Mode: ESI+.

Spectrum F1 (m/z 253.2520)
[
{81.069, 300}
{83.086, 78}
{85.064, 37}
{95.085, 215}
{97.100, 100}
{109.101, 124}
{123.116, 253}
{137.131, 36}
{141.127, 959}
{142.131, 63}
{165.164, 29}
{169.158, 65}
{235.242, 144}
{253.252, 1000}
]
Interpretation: Ion C17H33O+, likely [M+H]+ of C17H32O; structure open. Confidence 0.90. Eluted at 5.6 min.
Peaks:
- 253.252 = precursor
- 235.242 = C17H31+ loss of H2O
- 169.158 = C11H21O+ loss of C6H12
- 141.127 = C9H17O+
- 123.116 = C9H15+
- 109.101 = C8H13+
- 95.085 = C7H11+
- 83.086 = C6H11+
- 81.069 = C6H9+

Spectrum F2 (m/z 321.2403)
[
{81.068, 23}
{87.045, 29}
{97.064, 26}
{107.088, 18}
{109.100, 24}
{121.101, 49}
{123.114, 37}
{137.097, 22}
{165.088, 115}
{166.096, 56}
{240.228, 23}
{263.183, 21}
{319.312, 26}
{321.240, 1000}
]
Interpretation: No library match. No confident formula. By mass alone: 166.096 C8H12N3O+, 97.064 C6H9O+. Eluted at 5.6 min.

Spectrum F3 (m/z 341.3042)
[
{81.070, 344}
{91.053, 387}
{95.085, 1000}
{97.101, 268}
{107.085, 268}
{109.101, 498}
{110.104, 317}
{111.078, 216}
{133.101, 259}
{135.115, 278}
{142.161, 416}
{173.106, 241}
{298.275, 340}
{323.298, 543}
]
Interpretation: Ion formula C21H41O3+; adduct and structure open. Another ion of the same compound would help confirm this. Eluted at 5.6 min.

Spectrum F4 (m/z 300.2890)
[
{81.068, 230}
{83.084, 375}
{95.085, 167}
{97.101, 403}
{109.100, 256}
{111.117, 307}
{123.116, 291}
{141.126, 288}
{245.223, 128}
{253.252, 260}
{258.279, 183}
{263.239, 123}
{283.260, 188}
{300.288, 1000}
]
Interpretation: Tentative composition C18H38NO2+. Confidence 0.80. Eluted at 5.7 min.
Peaks:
- 300.288 = precursor
- 253.252 = C17H33O+ loss of CH5NO
- 141.126 = C9H17O+
- 123.116 = C9H15+
- 111.117 = C8H15+
- 109.100 = C8H13+
- 97.101 = C7H13+
- 95.085 = C7H11+
- 83.084 = C6H11+
- 81.068 = C6H9+

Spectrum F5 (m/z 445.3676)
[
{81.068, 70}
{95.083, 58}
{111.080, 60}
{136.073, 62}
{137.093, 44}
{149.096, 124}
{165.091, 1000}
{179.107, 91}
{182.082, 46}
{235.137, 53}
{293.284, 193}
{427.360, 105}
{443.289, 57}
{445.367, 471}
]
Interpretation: Tentative composition C29H49O3+. Another ion of the same compound would help confirm this. Confidence 0.72. Eluted at 6.0 min.
Peaks:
- 445.367 = precursor
- 179.107 = C11H15O2+
- 165.091 = C10H13O2+
- 149.096 = C10H13O+
- 111.080 = C7H11O+

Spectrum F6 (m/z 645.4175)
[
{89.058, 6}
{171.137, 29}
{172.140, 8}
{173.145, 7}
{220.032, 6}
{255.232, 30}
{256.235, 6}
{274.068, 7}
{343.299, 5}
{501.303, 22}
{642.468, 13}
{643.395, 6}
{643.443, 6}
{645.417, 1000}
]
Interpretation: Ion formula C32H62NaO11+; adduct and structure open. Another ion of the same compound would help confirm this. Eluted at 6.1 min.

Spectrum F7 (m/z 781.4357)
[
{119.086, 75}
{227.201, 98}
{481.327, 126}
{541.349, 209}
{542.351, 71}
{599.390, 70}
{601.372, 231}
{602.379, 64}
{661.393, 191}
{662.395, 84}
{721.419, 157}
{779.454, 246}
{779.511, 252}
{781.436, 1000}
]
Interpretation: Tentative composition C41H65O14+. The call may need more than this one scan. Eluted at 6.1 min.

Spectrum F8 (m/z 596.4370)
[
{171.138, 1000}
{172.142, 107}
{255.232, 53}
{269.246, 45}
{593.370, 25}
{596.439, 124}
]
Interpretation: [M+NH4]+ of C30H58O10; a weak lead is CCCCCCCC(=O)OCCOCCOCCOCCOCCOCCOCCOC(=O)CCCCCCC or something close to it. Confidence 0.52. Eluted at 6.2 min.
Peaks:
- 596.439 = precursor
- 269.246 = C17H33O2+
- 171.138 = C10H19O2+
Ranked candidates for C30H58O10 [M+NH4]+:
- CCCCCCCC(=O)OCCOCCOCCOCCOCCOCCOCCOC(=O)CCCCCCC (0.47)
- CCCCCCCCCC(=O)OCCOCCOCCOCCOCCOCCOCCOC(=O)CCCCC (0.22)
- CCCCCCCC(=O)OCCOCCOCCOCCOCCOCCOCCOC(=O)C(CC)CCCC (0.04)
- other (0.27)

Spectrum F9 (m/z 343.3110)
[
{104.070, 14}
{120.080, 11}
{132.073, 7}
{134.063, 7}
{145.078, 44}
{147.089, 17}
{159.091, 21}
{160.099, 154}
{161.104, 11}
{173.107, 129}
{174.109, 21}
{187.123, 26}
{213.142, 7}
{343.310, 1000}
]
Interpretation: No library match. No confident formula. By mass alone: 120.080 C8H10N+, 104.070 C4H10NO2+. Eluted at 6.2 min.

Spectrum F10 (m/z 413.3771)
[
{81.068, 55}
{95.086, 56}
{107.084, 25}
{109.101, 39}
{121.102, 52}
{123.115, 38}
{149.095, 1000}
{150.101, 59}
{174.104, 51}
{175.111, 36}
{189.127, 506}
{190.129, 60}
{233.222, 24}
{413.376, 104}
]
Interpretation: [M+H-H2O]+ of C29H50O2; a weak lead is alpha-Tocopherol, Cc1c(C)c2c(c(C)c1O)CCC(C)(CCCC(C)CCCC(C)CCCC(C)C)O2 or something close to it. Likely class: Prenol lipids. Confidence 0.59. Eluted at 6.2 min.
Peaks:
- 413.376 = precursor
- 189.127 = C13H17O+
- 149.095 = C10H13O+
- 95.086 = C7H11+
Ranked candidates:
- alpha-Tocopherol, Cc1c(C)c2c(c(C)c1O)CCC(C)(CCCC(C)CCCC(C)CCCC(C)C)O2 as [M+H-H2O]+ (0.59)
- 2,5,7,8-tetramethyl-2-(4,8,12-trimethyltridecyl)chromene, Cc1cc(C)c2c(c1C)OC(C)(CCCC(C)CCCC(C)CCCC(C)C)C=C2 as [M+H]+ (in silico) (0.04)
- 2-hexadecyl-2,5,7,8-tetramethyl-3,4-dihydrochromen-6-ol, CCCCCCCCCCCCCCCCC1(C)CCc2c(C)c(O)c(C)c(C)c2O1 as [M+H-H2O]+ (0.03)
- Cc1cc(C)c2c(c1C)OC(C)(CCCC(C)CCCC(C)CCCC(C)C)C(O)C2 as [M+H-H2O]+ (0.03)
- Cc1c(C)c2c(c(C)c1O)CC(C)(CCCC(C)CCCC(C)CCCC(C)C)OC2 as [M+H-H2O]+ (0.03)
- other (0.28)

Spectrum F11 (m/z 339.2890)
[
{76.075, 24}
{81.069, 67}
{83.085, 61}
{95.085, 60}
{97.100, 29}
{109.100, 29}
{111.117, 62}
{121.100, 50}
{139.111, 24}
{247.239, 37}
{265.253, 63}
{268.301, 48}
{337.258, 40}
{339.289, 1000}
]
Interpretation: Ion formula C21H39O3+; adduct and structure open. Eluted at 6.3 min.

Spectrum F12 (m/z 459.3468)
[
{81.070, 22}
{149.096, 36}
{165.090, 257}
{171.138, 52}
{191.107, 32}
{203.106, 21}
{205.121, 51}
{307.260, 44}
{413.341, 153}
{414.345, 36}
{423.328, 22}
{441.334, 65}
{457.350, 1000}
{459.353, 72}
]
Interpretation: Tentative composition C29H47O4+. This scan alone may not settle the call. Some main peaks are unassigned, so the spectrum may be mixed. Eluted at 6.3 min.

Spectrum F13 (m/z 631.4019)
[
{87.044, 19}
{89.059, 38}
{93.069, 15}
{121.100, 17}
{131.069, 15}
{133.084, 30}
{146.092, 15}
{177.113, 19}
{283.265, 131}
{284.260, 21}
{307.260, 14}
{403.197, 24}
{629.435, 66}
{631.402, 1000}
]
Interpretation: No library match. No confident formula. By mass alone: 146.092 C5H12N3O2+, 121.100 C9H13+, 89.059 C4H9O2+, 87.044 C4H7O2+. Often a marker: 89.059 (polyethylene glycol unit); isomers are possible. Eluted at 6.3 min.

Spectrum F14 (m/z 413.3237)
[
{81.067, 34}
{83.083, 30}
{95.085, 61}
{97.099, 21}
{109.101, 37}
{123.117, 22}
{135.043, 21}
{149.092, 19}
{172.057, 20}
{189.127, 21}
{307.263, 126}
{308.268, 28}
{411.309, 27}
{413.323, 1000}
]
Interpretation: Tentative composition C22H46NaO5+. Another ion of the same compound would help confirm this. Eluted at 6.4 min.

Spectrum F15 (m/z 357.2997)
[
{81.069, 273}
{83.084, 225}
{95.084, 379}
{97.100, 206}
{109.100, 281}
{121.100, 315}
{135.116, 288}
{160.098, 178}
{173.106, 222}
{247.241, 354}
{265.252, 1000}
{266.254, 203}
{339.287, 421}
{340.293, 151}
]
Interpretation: Ion formula C21H41O4+; adduct and structure open. Another ion of the same compound would help confirm this. Confidence 0.96. Eluted at 6.4 min.
Peaks:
- 339.287 = C21H39O3+ loss of H2O
- 247.241 = C18H31+
- 135.116 = C10H15+
- 121.100 = C9H13+
- 109.100 = C8H13+
- 97.100 = C7H13+
- 95.084 = C7H11+
- 83.084 = C6H11+
- 81.069 = C6H9+

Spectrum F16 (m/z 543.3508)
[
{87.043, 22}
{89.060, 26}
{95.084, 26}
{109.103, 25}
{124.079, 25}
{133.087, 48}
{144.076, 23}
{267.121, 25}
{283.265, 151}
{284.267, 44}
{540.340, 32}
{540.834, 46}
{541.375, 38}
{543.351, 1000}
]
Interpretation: Tentative composition C29H51O9+. The call may need more than this one scan. Eluted at 6.4 min.

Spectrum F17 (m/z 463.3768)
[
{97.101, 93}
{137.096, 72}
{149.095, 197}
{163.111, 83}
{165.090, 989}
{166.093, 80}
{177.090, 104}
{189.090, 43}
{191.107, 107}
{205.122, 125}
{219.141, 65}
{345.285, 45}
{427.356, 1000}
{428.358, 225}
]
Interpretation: Ion formula C29H51O4+; adduct and structure open. Eluted at 6.5 min.

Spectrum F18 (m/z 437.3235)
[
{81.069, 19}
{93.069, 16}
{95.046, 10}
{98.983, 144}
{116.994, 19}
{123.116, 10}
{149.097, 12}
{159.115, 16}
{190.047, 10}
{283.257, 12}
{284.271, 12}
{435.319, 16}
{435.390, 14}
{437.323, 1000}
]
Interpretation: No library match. No confident formula. By mass alone: 123.116 C9H15+, 93.069 C7H9+. Eluted at 6.9 min.

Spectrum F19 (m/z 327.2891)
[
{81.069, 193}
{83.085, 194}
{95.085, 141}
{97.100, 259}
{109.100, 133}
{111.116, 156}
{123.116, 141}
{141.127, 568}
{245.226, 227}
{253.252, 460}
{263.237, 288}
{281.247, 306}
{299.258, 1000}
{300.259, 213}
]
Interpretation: Ion C20H39O3+, likely [M+H]+ of C20H38O3; structure open. Likely class: Fatty Acyls. Confidence 0.99. Eluted at 6.9 min.
Peaks:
- 253.252 = C17H33O+ loss of C3H6O2
- 245.226 = C18H29+ loss of C2H10O3
- 141.127 = C9H17O+
- 123.116 = C9H15+
- 111.116 = C8H15+
- 109.100 = C8H13+
- 97.100 = C7H13+
- 95.085 = C7H11+
- 83.085 = C6H11+
- 81.069 = C6H9+
Ranked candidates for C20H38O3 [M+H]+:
- ethyl 10-oxooctadecanoate, CCCCCCCCC(=O)CCCCCCCCC(=O)OCC (0.25)
- other (0.75)

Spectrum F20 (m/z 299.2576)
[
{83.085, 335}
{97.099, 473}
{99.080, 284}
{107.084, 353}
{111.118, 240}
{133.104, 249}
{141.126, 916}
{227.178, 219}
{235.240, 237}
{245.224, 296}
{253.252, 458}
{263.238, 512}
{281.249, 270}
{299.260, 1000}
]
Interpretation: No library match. No confident formula. Mass differences fit CH2O2 to 253.252, 3 H2O to 245.224, CH2O2 + H2O to 235.240. By mass alone: 141.126 C9H17O+, 99.080 C6H11O+, 83.085 C6H11+. Eluted at 6.9 min.

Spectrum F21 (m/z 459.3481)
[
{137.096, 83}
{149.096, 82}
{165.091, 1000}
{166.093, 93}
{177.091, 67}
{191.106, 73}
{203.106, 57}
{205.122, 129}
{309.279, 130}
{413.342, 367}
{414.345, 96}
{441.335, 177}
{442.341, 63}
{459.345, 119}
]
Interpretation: Ion C29H47O4+, likely [M+H]+ of C29H46O4; structure open. Likely class: Prenol lipids. Confidence 0.87. Eluted at 6.9 min.
Peaks:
- 459.345 = precursor
- 203.106 = C13H15O2+
- 191.106 = C12H15O2+
- 165.091 = C10H13O2+
- 149.096 = C10H13O+
- 137.096 = C9H13O+

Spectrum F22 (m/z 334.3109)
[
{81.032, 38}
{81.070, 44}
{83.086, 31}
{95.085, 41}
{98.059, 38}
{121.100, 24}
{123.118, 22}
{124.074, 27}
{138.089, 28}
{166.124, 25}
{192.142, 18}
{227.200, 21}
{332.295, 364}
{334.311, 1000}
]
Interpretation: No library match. No confident formula. By mass alone: 124.074 C7H10NO+, 98.059 C5H8NO+, 95.085 C7H11+, 81.070 C6H9+. Eluted at 6.9 min.

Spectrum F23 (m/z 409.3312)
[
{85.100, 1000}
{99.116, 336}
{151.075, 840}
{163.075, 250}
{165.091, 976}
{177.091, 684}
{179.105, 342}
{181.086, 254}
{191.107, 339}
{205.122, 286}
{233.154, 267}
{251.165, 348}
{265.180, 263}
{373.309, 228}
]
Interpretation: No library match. No confident formula. Mass differences fit 2 H2O to 373.309. By mass alone: 151.075 C9H11O2+, 99.116 C7H15+. Eluted at 7.0 min.

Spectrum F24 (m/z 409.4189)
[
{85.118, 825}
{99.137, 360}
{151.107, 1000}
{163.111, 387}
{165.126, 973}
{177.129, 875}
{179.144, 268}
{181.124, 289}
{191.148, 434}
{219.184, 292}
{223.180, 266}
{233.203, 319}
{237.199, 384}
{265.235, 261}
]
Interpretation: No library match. No confident formula. By mass alone: 163.111 C11H15O+, 151.107 C5H15N2O3+. Eluted at 7.0 min.

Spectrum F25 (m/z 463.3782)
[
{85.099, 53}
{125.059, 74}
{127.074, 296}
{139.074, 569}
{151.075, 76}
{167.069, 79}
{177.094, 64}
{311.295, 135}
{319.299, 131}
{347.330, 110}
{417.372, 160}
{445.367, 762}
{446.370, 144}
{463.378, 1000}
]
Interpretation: Ion C29H51O4+, likely [M+H]+ of C29H50O4; structure open. Eluted at 7.8 min.

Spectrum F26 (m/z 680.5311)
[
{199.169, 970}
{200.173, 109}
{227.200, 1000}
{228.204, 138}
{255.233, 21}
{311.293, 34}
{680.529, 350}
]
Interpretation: Ion C36H74NO10+, likely [M+NH4]+ of C36H70O10; structure open. Eluted at 7.9 min.

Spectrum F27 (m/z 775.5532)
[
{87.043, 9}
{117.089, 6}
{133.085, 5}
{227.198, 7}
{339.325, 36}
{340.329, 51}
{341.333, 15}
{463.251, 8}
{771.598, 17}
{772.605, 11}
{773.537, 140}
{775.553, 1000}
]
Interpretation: Ion C40H80NaO12+, likely [M+Na]+ of C40H80O12; structure open. Eluted at 7.9 min.

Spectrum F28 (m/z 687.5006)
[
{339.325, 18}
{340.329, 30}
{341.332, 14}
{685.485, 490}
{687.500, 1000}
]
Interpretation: Ion C36H72NaO10+, likely [M+Na]+ of C36H72O10; structure open. Eluted at 7.9 min.

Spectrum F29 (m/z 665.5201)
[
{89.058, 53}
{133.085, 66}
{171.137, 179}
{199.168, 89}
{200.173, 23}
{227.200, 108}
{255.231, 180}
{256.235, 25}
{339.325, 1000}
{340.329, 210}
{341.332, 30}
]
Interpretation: Tentative composition C36H73O10+. Eluted at 7.9 min.

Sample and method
Organism: Homo sapiens
Acquired on: maXis
Run details: method: maXis QTOF LC-MS
Dataset: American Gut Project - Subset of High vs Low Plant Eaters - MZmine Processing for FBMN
